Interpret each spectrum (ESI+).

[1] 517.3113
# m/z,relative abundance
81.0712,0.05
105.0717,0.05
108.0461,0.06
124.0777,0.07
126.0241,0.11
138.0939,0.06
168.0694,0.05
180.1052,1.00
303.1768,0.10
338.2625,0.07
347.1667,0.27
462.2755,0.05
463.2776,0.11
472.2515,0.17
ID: Losses from the precursor: C2H7N to 472.2515, 3 H2O to 463.2776. RT = 299 s

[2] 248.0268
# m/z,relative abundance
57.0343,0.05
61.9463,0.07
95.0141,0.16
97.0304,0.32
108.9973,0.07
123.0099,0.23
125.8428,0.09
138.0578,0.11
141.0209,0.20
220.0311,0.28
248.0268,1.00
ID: Losses from the precursor: CO to 220.0311. By mass alone: 57.0343 C3H5O+. RT = 359 s

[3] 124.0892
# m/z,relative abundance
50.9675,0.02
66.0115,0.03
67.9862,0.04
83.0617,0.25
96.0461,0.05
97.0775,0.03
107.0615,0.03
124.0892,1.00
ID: Losses from the precursor: NH3 to 107.0615, HCN to 97.0775. RT = 404 s

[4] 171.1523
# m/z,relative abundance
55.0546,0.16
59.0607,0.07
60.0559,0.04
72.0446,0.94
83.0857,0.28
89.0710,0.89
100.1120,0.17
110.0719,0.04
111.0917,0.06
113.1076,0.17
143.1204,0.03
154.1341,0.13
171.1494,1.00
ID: Unassigned. RT = 535 s

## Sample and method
Species: Mus musculus
Instrument: Q Exactive
Data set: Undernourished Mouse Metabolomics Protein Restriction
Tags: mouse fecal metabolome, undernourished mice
